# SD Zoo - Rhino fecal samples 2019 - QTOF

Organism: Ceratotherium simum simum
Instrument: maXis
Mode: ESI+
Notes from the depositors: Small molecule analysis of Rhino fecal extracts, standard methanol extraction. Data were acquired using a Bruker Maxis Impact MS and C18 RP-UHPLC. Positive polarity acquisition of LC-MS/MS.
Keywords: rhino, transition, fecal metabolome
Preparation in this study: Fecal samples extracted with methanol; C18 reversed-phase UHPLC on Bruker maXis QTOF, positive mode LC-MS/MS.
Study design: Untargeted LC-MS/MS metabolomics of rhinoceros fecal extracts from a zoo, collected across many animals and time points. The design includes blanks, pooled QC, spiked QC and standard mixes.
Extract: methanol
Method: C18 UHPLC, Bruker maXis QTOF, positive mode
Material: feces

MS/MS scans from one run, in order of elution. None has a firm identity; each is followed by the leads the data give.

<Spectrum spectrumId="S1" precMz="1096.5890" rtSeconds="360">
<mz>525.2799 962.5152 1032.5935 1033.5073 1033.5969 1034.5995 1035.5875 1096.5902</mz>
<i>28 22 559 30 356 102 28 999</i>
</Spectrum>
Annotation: Tentatively CCC(C)C1N=C(O)C(CC(C)C)N=C(O)C(CC[S+](C)[O-])N=C(O)C(C(C)CC)N=C(O)C(C(C)C)N=C(O)C(Cc2ccccc2)N=C(O)C(Cc2ccccc2)N=C(O)C2CCCN2C(=O)C2CCCN2C1=O or a related isomer (C56H83N9O10S, [M+Na]+). Likely class: Carboxylic acids and derivatives. (p = 0.51).
Structure candidates for C56H83N9O10S [M+Na]+, most likely first: 0.26 CCC(C)C1N=C(O)C(CC(C)C)N=C(O)C(CC[S+](C)[O-])N=C(O)C(C(C)CC)N=C(O)C(C(C)C)N=C(O)C(Cc2ccccc2)N=C(O)C(Cc2ccccc2)N=C(O)C2CCCN2C(=O)C2CCCN2C1=O; 0.14 Cyclolinopeptide C, CCC(C)C1NC(=O)C(CC[S+](C)[O-])NC(=O)C(C(C)CC)NC(=O)C(C(C)C)NC(=O)C(Cc2ccccc2)NC(=O)C(Cc2ccccc2)NC(=O)C2CCCN2C(=O)C2CCCN2C(=O)C(C(C)CC)NC1=O; 0.60 other
Fragment ions: 1033.5969 C56H82N8NaO9+; 1096.5902 precursor

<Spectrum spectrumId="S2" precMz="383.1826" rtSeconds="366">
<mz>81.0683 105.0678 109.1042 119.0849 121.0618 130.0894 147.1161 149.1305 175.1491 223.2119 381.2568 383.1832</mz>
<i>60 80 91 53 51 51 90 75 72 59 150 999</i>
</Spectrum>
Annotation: C21H28NaO5+; most likely C21H28O5 as [M+Na]+. No structure assigned.

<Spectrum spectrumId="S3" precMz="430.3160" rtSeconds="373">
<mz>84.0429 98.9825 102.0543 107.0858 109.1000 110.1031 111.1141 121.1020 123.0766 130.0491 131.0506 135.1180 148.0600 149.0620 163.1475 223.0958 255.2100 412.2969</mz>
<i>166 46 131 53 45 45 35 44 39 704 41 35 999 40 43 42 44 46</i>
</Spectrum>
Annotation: Tentatively 2-(12-hydroxyoctadecanoylamino)pentanedioic acid, CCCCCCC(O)CCCCCCCCCCC(=O)NC(CCC(=O)O)C(=O)O or a related isomer (C23H43NO6, [M+H]+). Likely class: Carboxylic acids and derivatives. (p = 0.53).
Structure candidates for C23H43NO6 [M+H]+, most likely first: 0.33 2-(12-hydroxyoctadecanoylamino)pentanedioic acid, CCCCCCC(O)CCCCCCCCCCC(=O)NC(CCC(=O)O)C(=O)O; 0.06 3-hydroxyoctadecanoyl glutamic acid, CCCCCCCCCCCCCCCC(O)CC(=O)NC(CCC(=O)O)C(=O)O (in silico); 0.61 other
Fragment ions: 84.0429 C4H6NO+; 102.0543 C4H8NO2+; 107.0858 C8H11+; 109.1000 C8H13+; 121.1020 C9H13+; 130.0491 C5H8NO3+; 148.0600 C5H10NO4+; 163.1475 C12H19+; 223.0958 C12H15O4+

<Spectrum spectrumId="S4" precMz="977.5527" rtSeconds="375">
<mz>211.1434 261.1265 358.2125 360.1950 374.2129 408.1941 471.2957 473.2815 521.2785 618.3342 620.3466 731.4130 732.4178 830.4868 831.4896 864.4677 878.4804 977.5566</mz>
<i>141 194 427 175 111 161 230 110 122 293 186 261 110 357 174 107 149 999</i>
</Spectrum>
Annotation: Tentatively Cyclolinopeptide E, CCC(C)C1NC(=O)C(Cc2ccccc2)NC(=O)C(C(C)CC)NC(=O)C2CCCN2C(=O)C(Cc2ccccc2)NC(=O)C(C(C)C)NC(=O)C(C(C)CC)NC(=O)C(CC[S+](C)[O-])NC1=O or a related isomer (C51H76N8O9S, [M+H]+). Likely class: Carboxylic acids and derivatives. (p = 0.52).
Structure candidates for C51H76N8O9S [M+H]+, most likely first: 0.30 CCC(C)C1N=C(O)C(Cc2ccccc2)N=C(O)C(CC(C)C)N=C(O)C2CCCN2C(=O)C(Cc2ccccc2)N=C(O)C(C(C)C)N=C(O)C(CC(C)C)N=C(O)C(CC[S+](C)[O-])N=C1O; 0.10 Cyclolinopeptide E, CCC(C)C1NC(=O)C(Cc2ccccc2)NC(=O)C(C(C)CC)NC(=O)C2CCCN2C(=O)C(Cc2ccccc2)NC(=O)C(C(C)C)NC(=O)C(C(C)CC)NC(=O)C(CC[S+](C)[O-])NC1=O; 0.60 other
Fragment ions: 878.4804 C46H68N7O8S+; 977.5566 precursor

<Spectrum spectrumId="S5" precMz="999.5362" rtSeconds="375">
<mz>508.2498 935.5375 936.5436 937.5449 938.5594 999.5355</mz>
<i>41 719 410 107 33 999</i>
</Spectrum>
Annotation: C51H76N8NaO9S+; most likely C51H76N8O9S as [M+Na]+. No structure assigned. Likely class: Carboxylic acids and derivatives. (p = 0.85).
Structure candidates for C51H76N8O9S [M+Na]+, most likely first: 0.43 CCC(C)C1N=C(O)C(Cc2ccccc2)N=C(O)C(CC(C)C)N=C(O)C2CCCN2C(=O)C(Cc2ccccc2)N=C(O)C(C(C)C)N=C(O)C(CC(C)C)N=C(O)C(CC[S+](C)[O-])N=C1O; 0.10 Cyclolinopeptide E, CCC(C)C1NC(=O)C(Cc2ccccc2)NC(=O)C(C(C)CC)NC(=O)C2CCCN2C(=O)C(Cc2ccccc2)NC(=O)C(C(C)C)NC(=O)C(C(C)CC)NC(=O)C(CC[S+](C)[O-])NC1=O; 0.47 other

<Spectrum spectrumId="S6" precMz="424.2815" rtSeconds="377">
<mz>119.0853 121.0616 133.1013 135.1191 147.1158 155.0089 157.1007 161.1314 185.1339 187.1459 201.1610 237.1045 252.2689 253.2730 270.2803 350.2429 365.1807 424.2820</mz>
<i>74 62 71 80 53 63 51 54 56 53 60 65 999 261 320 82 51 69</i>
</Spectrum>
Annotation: Likely the lipid LPE O-15:1 (C20H42NO6P, [M+H]+). (p = 0.86).
Fragment ions: 119.0853 C9H11+; 133.1013 C10H13+; 147.1158 C11H15+; 155.0089 C3H8O5P+; 157.1007 C12H13+; 161.1314 C12H17+; 187.1459 C14H19+; 201.1610 C15H21+; 252.2689 C17H34N+; 270.2803 C17H36NO+; 350.2429 C17H37NO4P+; 424.2820 precursor

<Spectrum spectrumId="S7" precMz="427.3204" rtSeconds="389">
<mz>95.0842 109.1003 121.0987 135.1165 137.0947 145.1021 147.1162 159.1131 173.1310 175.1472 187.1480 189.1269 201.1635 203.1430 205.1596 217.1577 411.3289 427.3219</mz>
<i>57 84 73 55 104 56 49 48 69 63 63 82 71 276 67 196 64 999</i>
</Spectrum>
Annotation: C28H43O3+; most likely C28H42O3 as [M+H]+. No structure assigned. (p = 0.88).
Fragment ions: 95.0842 C7H11+; 109.1003 C8H13+; 121.0987 C9H13+; 135.1165 C10H15+; 137.0947 C9H13O+; 147.1162 C11H15+; 173.1310 C13H17+; 175.1472 C13H19+; 187.1480 C14H19+; 189.1269 C13H17O+; 201.1635 C15H21+; 203.1430 C14H19O+; 205.1596 C14H21O+; 217.1577 C15H21O+; 427.3219 precursor

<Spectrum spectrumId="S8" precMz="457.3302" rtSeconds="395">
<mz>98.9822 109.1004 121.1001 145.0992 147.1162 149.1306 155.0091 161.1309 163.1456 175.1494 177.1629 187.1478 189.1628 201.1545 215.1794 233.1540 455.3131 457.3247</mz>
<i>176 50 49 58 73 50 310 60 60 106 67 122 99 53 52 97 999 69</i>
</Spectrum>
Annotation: The ion is C29H45O4+. A better scan would help confirm this.

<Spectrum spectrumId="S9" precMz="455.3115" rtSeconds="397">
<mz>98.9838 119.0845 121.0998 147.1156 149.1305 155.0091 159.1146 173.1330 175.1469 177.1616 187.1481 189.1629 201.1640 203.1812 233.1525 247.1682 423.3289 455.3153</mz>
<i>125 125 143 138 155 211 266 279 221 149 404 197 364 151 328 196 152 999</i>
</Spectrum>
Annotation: The ion is C29H43O4+. A better scan would help confirm this. (p = 0.91).
Fragment ions: 119.0845 C9H11+; 121.0998 C9H13+; 147.1156 C11H15+; 149.1305 C11H17+; 159.1146 C12H15+; 173.1330 C13H17+; 175.1469 C13H19+; 177.1616 C13H21+; 187.1481 C14H19+; 189.1629 C14H21+; 201.1640 C15H21+; 233.1525 C15H21O2+; 247.1682 C16H23O2+; 455.3153 precursor

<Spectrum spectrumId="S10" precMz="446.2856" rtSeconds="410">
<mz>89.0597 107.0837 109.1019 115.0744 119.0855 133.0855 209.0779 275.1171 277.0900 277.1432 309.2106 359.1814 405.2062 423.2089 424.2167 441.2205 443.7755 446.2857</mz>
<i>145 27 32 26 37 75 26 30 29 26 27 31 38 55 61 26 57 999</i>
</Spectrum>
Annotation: Small ions: 109.1019 C8H13+, 89.0597 C4H9O2+. Commonly read as 89.0597 (polyethylene glycol unit), though other structures fit.

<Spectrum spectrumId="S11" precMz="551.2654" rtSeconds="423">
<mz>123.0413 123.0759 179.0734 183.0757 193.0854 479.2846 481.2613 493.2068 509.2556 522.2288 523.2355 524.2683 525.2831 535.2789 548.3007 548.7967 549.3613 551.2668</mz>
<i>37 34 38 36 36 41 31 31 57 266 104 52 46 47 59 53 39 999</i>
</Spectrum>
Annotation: C33H35N4O4+; most likely C33H34N4O4 as [M+H]+. No structure assigned. Likely class: Tetrapyrroles and derivatives. A better scan would help confirm this. (p = 0.71).
Structure candidates for C33H34N4O4 [M+H]+, most likely first: 0.12 CCCC1=C(C)c2cc3nc(cc4[nH]c(cc5[nH]c6c(c1n2)C(=O)OC(=O)c6c5C)C(CC)C4C)C(C(C)=O)=C3C; 0.03 CCC1=C(C)C2=NC1=CC1=NC3=C(C(=O)OC(=O)C3=C1C)C1=NC(=CC3=NC(=C2)C(CC)=C3C)C(C)C1CCCO (in silico); 0.85 other
Fragment ions: 123.0759 C3H11N2O3+; 183.0757 C8H11N2O3+; 193.0854 C11H13O3+; 481.2613 C30H33N4O2+; 493.2068 C31H29N2O4+; 509.2556 C31H33N4O3+; 522.2288 C32H32N3O4+; 523.2355 C31H31N4O4+; 551.2668 precursor

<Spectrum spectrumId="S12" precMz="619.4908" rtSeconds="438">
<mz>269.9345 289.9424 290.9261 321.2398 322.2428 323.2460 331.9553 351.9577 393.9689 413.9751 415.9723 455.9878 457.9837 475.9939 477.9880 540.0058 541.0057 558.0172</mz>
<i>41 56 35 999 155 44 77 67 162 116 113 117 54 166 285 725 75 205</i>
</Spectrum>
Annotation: The ion is C36H68NaO6+. Some main peaks are unassigned, so the spectrum may be mixed.

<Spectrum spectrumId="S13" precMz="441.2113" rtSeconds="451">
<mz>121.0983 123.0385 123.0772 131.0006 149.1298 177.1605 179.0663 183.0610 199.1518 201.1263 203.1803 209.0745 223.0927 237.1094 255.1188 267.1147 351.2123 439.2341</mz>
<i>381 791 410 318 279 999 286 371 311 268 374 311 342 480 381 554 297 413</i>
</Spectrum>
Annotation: Tentative composition C22H33O9+. A better scan would help confirm this. Some main peaks are unassigned, so the spectrum may be mixed.

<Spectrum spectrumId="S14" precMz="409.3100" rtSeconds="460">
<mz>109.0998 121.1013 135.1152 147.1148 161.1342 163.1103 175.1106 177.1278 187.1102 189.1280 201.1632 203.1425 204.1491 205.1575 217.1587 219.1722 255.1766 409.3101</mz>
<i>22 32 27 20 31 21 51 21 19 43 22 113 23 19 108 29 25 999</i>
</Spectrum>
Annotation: C28H41O2+; most likely C28H40O2 as [M+H]+. No structure assigned. A better scan would help confirm this. (p = 0.89).
Structure candidates for C28H40O2 [M+H]+, most likely first: 0.22 CC1CC(=O)CC2(C)C1CCC1(C)C2CC=C2C3=C(CCC(C)(C)C3=O)CCC21C; 0.11 CC1(C)CC(=O)C2=C(C1)C1=CCC3C(C)(CCC4C(C)(C)C(=O)CCC43C)C1CC2; 0.67 other
Fragment ions: 109.0998 C8H13+; 121.1013 C9H13+; 135.1152 C10H15+; 147.1148 C11H15+; 163.1103 C11H15O+; 175.1106 C12H15O+; 177.1278 C12H17O+; 187.1102 C13H15O+; 189.1280 C13H17O+; 201.1632 C15H21+; 203.1425 C14H19O+; 205.1575 C14H21O+; 217.1587 C15H21O+; 219.1722 C15H23O+; 409.3101 precursor

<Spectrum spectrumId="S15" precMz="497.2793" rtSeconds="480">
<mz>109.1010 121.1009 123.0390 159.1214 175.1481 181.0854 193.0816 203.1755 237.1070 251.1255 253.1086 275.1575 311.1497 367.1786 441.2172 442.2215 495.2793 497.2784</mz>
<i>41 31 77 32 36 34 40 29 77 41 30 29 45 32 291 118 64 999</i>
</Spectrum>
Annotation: Tentatively Cc1c(C)c(S(=O)(=O)NC(N)=NCCCC(N)C(=O)OC(C)(C)C)c(C)c2c1OC(C)(C)CC2 (C24H40N4O5S, [M+H]+). A better scan would help confirm this. (p = 0.53).
Structure candidates for C24H40N4O5S [M+H]+, most likely first: 0.53 Cc1c(C)c(S(=O)(=O)NC(N)=NCCCC(N)C(=O)OC(C)(C)C)c(C)c2c1OC(C)(C)CC2; 0.47 other
Fragment ions: 109.1010 C8H13+; 121.1009 C9H13+; 123.0390 C2H7N2O4+; 159.1214 C6H15N4O+; 181.0854 C10H13O3+; 193.0816 C6H13N2O5+; 311.1497 C14H23N4O2S+; 441.2172 C20H33N4O5S+; 497.2784 precursor

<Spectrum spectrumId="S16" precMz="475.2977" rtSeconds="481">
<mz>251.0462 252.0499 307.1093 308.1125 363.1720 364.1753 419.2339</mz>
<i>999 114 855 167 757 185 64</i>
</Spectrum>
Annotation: C28H44O4P+; most likely C28H43O4P as [M+H]+. No structure assigned. Likely class: Organic phosphoric acids and derivatives. (p = 0.90).
Structure candidates for C28H43O4P [M+H]+, most likely first: 0.30 bis(2,4-ditert-butylphenyl) hydrogen phosphate, CC(C)(C)c1ccc(OP(=O)(O)Oc2ccc(C(C)(C)C)cc2C(C)(C)C)c(C(C)(C)C)c1; 0.07 bis(2,6-ditert-butylphenyl) hydrogen phosphate, CC(C)(C)c1cccc(C(C)(C)C)c1OP(=O)(O)Oc1c(C(C)(C)C)cccc1C(C)(C)C; 0.04 CC(C)(C)CC(C)(C)c1ccc(OP(=O)(O)Oc2ccc(C(C)(C)CC(C)(C)C)cc2)cc1; 0.03 bis(3,5-ditert-butylphenyl) hydrogen phosphate, CC(C)(C)c1cc(OP(=O)(O)Oc2cc(C(C)(C)C)cc(C(C)(C)C)c2)cc(C(C)(C)C)c1; 0.56 other
Fragment ions: 307.1093 C16H20O4P+; 363.1720 C20H28O4P+; 419.2339 C24H36O4P+

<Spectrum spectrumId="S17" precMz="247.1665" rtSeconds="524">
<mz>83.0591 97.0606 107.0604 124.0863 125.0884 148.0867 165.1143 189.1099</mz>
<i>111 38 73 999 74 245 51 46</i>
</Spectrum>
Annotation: Tentative composition C12H19N6+. (p = 0.74).
Fragment ions: 83.0591 C4H7N2+; 107.0604 C6H7N2+; 124.0863 C6H10N3+; 148.0867 C8H10N3+; 189.1099 C10H13N4+

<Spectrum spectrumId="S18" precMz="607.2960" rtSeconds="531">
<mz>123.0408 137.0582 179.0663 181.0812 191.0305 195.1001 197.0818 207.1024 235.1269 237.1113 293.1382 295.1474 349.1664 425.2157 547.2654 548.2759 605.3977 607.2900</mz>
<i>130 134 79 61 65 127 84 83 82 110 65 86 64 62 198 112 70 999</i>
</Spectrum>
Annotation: Tentative composition C36H39N4O5+. A better scan would help confirm this. (p = 0.72).
Fragment ions: 123.0408 C2H7N2O4+; 137.0582 C8H9O2+; 179.0663 C5H11N2O5+; 181.0812 C5H13N2O5+; 195.1001 C11H15O3+; 197.0818 C11H9N4+; 235.1269 C9H19N2O5+; 295.1474 C23H19+; 547.2654 C34H35N4O3+; 607.2900 precursor

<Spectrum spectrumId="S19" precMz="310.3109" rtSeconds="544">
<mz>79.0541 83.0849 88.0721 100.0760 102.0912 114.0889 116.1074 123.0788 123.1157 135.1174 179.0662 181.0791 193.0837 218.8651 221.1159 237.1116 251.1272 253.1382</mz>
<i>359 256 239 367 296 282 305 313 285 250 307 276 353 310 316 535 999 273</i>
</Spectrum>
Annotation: The ion is C20H40NO+. A better scan would help confirm this. Some main peaks are unassigned, so the spectrum may be mixed.

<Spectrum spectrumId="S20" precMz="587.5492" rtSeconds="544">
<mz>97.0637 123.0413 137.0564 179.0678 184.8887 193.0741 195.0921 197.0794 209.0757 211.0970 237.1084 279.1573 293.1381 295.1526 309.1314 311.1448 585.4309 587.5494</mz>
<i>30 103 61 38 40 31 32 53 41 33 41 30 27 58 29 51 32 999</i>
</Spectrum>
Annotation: Tentative composition C36H72N2NaO2+. Another ion of the same compound would help confirm this.

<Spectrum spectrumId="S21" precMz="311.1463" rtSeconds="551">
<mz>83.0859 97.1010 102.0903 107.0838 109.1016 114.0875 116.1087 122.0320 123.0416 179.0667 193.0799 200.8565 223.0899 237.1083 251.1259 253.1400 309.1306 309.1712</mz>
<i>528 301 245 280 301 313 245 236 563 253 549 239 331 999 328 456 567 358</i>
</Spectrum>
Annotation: Precursor loses C2H4O2 to 251.1259. Small ions: 109.1016 C8H13+, 97.1010 C7H13+, 83.0859 C6H11+.

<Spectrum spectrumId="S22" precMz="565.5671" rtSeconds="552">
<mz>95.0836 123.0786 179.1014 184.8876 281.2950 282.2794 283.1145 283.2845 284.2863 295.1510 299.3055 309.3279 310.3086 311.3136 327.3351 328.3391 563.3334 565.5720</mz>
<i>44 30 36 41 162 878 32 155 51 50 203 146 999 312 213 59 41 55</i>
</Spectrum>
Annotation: Likely N-[2-(hexadecanoylamino)ethyl]octadecanamide, CCCCCCCCCCCCCCCCCC(=O)NCCNC(=O)CCCCCCCCCCCCCCC or a close isomer (C36H72N2O2, [M+H]+). (p = 0.72).
Structure candidates for C36H72N2O2 [M+H]+, most likely first: 0.72 N-[2-(hexadecanoylamino)ethyl]octadecanamide, CCCCCCCCCCCCCCCCCC(=O)NCCNC(=O)CCCCCCCCCCCCCCC; 0.28 other
Fragment ions: 95.0836 C7H11+; 281.2950 C18H37N2+; 282.2794 C18H36NO+; 299.3055 C18H39N2O+; 310.3086 C20H40NO+; 327.3351 C20H43N2O+

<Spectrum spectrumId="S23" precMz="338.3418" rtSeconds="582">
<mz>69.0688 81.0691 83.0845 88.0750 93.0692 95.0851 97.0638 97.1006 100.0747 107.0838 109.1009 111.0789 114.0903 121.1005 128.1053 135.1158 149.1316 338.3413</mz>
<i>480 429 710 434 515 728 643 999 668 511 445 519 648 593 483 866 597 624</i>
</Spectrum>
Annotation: C22H44NO+; most likely C22H43NO as [M+H]+. No structure assigned. Likely class: Fatty Acyls. (p = 0.95).
Fragment ions: 69.0688 C5H9+; 81.0691 C6H9+; 83.0845 C6H11+; 88.0750 C4H10NO+; 93.0692 C7H9+; 95.0851 C7H11+; 97.0638 C6H9O+; 97.1006 C7H13+; 100.0747 C5H10NO+; 107.0838 C8H11+; 109.1009 C8H13+; 111.0789 C7H11O+; 114.0903 C6H12NO+; 121.1005 C9H13+; 128.1053 C7H14NO+; 135.1158 C10H15+; 149.1316 C11H17+; 338.3413 precursor

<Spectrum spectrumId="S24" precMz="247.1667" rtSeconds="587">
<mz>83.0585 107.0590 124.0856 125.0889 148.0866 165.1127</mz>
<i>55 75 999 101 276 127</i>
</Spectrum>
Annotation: Tentative composition C12H19N6+. (p = 0.74).
Fragment ions: 83.0585 C4H7N2+; 107.0590 C6H7N2+; 124.0856 C6H10N3+; 148.0866 C8H10N3+; 165.1127 C8H13N4+

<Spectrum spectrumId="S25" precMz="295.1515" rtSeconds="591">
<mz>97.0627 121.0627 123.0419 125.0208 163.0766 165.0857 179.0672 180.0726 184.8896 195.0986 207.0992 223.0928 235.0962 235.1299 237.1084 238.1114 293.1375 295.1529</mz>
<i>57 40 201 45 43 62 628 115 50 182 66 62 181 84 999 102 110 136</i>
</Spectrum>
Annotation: Tentative composition C14H24NaO5+. (p = 0.80).
Structure candidates for C14H24O5 [M+Na]+, most likely first: 0.16 1,2-bis[(4S)-2,2-dimethyl-1,3-dioxolan-4-yl]but-3-en-2-ol, C=CC(O)(CC1COC(C)(C)O1)C1COC(C)(C)O1; 0.84 other
Fragment ions: 165.0857 C8H14NaO2+; 179.0672 C8H12NaO3+; 295.1529 precursor
